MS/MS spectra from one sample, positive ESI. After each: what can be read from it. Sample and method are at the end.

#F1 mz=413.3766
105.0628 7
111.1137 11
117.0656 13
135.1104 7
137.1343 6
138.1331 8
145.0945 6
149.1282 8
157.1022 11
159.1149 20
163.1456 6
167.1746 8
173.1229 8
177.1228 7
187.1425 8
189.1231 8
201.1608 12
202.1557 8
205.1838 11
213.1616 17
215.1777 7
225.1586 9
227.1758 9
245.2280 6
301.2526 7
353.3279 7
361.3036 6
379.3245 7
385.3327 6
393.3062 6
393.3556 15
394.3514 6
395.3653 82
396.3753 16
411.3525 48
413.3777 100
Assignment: Tentative composition C29H49O+. Eluted at 341 s.
Assigned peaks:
- 413.3777 C29H49O+ (precursor)
- 395.3653 C29H47+ loss of H2O
- 301.2526 C21H33O+
- 215.1777 C16H23+
- 213.1616 C16H21+
- 201.1608 C15H21+
- 159.1149 C12H15+
- 157.1022 C12H13+

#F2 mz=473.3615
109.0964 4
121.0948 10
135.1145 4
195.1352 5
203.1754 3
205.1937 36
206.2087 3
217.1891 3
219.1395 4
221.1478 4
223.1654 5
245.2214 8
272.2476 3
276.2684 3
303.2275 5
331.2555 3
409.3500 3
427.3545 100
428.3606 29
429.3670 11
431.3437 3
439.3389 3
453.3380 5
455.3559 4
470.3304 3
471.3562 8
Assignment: Likely formula C30H48O4 ([M+H]+, ion C30H49O4+). Eluted at 342 s.
Assigned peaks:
- 429.3670 C29H49O2+ loss of CO2
- 427.3545 C29H47O2+ loss of CH2O2
- 303.2275 C20H31O2+
- 205.1937 C15H25+
- 195.1352 C12H19O2+

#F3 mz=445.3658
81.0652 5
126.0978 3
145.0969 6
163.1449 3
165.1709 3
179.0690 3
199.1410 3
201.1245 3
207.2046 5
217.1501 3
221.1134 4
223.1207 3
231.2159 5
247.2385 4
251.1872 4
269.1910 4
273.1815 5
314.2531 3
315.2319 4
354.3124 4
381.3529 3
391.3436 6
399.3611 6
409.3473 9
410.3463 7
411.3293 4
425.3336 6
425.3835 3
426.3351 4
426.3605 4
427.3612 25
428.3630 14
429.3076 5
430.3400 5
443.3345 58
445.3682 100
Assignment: Ion formula C29H49O3+; adduct and structure open. This scan alone may not settle the call. Eluted at 342 s.

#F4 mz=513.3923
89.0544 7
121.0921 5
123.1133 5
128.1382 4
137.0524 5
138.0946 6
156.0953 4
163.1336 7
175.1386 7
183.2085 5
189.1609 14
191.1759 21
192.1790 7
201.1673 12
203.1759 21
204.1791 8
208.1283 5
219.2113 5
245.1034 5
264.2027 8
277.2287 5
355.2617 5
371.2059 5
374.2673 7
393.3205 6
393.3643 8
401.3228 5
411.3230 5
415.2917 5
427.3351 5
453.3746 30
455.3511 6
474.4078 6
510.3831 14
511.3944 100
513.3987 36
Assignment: Tentative composition C33H53O4+. Much of the strong signal is not assigned to this ion. Eluted at 343 s.

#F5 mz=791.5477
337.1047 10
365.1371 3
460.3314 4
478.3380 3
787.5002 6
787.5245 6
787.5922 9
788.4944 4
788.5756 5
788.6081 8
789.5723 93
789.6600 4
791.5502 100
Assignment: Tentative composition C44H81NaO8P+. Another ion of the same compound would help confirm this. Eluted at 343 s.

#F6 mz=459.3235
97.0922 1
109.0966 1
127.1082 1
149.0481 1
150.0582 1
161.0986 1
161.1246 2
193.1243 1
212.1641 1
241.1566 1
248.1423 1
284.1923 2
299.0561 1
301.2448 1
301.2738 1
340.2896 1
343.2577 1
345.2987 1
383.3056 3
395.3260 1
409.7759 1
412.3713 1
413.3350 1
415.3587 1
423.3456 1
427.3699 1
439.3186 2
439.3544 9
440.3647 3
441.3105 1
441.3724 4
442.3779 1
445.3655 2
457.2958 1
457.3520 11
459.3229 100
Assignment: Tentative composition C30H44NaO2+. Another ion of the same compound would help confirm this. Eluted at 344 s.

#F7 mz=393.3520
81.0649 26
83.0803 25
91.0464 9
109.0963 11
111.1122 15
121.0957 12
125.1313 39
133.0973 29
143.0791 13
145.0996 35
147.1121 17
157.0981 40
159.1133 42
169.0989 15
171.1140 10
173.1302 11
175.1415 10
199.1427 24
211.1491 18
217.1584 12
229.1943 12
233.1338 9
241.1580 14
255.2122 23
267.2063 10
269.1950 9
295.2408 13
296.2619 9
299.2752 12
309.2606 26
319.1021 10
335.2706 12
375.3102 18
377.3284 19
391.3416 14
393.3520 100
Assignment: Ion formula C29H45+; adduct and structure open. This scan alone may not settle the call. Much of the strong signal is not assigned to this ion. Eluted at 344 s.

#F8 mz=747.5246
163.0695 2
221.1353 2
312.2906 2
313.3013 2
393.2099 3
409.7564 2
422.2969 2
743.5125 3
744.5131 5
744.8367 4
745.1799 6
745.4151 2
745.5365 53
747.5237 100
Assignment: Tentative composition C38H76NaO12+. Another ion of the same compound would help confirm this. Eluted at 344 s.

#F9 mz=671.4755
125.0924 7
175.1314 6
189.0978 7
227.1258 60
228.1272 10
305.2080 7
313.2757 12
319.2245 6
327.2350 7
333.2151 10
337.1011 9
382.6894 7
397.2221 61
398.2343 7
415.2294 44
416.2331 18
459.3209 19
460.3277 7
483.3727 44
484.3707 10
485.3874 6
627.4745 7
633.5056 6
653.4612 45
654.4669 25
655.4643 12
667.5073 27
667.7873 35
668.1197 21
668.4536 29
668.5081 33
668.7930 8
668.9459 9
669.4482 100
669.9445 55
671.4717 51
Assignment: Ion formula C37H67O10+; adduct and structure open. This scan alone may not settle the call. Eluted at 344 s.

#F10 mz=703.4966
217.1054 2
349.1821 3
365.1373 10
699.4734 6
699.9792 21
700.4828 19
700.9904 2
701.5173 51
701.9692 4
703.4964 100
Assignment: Ion formula C36H72NaO11+; adduct and structure open. Another ion of the same compound would help confirm this. Eluted at 345 s.

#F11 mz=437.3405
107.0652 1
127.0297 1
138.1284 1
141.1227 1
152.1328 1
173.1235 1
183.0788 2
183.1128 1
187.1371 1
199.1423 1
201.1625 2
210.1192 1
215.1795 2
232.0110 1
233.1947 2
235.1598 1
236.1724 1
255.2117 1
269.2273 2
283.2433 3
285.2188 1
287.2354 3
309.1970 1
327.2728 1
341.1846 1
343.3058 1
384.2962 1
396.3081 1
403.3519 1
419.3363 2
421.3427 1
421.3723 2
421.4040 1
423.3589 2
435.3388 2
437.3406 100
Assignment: Tentative composition C30H45O2+. This scan alone may not settle the call. Eluted at 345 s.

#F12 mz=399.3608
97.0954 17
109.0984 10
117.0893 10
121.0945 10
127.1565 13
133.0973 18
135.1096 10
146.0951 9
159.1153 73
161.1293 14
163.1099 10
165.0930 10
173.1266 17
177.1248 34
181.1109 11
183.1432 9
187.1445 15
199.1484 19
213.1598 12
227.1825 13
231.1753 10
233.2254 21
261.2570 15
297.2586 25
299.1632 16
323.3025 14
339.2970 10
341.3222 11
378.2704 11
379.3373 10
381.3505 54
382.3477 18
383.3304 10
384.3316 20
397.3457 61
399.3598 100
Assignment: Ion formula C28H47O+; adduct and structure open. Eluted at 350 s.

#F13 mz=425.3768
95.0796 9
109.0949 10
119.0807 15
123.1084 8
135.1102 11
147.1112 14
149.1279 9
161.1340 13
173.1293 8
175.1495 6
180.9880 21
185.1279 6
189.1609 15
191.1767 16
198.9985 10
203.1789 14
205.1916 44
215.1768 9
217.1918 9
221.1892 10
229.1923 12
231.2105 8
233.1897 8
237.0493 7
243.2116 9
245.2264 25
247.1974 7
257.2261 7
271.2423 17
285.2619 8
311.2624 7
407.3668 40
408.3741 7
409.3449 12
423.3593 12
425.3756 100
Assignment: Ion formula C30H49O+; adduct and structure open. Eluted at 350 s.

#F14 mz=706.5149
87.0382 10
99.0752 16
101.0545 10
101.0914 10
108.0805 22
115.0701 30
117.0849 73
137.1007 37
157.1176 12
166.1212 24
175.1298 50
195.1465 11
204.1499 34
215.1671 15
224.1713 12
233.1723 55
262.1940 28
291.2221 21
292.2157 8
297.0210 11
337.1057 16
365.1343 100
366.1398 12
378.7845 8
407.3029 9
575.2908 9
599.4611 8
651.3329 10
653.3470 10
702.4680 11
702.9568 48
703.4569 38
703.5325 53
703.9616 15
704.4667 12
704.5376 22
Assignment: Tentative composition C41H73NO6P+. Another ion of the same compound would help confirm this. Much of the strong signal is not assigned to this ion. Eluted at 353 s.

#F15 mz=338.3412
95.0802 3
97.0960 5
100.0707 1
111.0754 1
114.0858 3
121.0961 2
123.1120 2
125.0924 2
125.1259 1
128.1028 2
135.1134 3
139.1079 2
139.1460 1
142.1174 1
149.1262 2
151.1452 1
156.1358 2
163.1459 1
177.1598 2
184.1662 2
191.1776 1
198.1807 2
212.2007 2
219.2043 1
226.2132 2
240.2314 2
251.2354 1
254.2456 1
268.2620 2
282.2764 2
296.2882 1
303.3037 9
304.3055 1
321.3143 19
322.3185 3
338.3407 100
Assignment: A weak lead: FA 22:1 amide, C22H43NO, [M+H]+. This scan alone may not settle the call. Eluted at 355 s.
Assigned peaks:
- 338.3407 C22H44NO+ (precursor)
- 321.3143 C22H41O+ loss of NH3
- 303.3037 C22H39+ loss of H2O + NH3
- 282.2764 C18H36NO+ loss of C4H8
- 268.2620 C17H34NO+ loss of C5H10
- 254.2456 C16H32NO+ loss of C6H12
- 251.2354 C17H31O+ loss of C5H13N
- 240.2314 C15H30NO+ loss of C7H14
- 226.2132 C14H28NO+
- 212.2007 C13H26NO+
- 163.1459 C12H19+
- 139.1460 C10H19+

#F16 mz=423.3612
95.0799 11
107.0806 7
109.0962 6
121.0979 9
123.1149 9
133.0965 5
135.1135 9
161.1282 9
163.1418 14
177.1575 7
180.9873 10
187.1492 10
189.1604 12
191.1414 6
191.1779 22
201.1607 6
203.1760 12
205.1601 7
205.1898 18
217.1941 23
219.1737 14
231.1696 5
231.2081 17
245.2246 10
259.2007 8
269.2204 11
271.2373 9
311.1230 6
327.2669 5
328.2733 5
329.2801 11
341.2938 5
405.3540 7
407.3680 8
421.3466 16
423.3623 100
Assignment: Tentative composition C30H47O+. Eluted at 356 s.

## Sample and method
Sample origin: Homo sapiens
Instrument: maXis
Study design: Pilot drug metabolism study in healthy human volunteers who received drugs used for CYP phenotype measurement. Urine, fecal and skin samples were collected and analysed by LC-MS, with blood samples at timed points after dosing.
Clinical group: healthy
Material: skin
Data set: DrugMetabolism
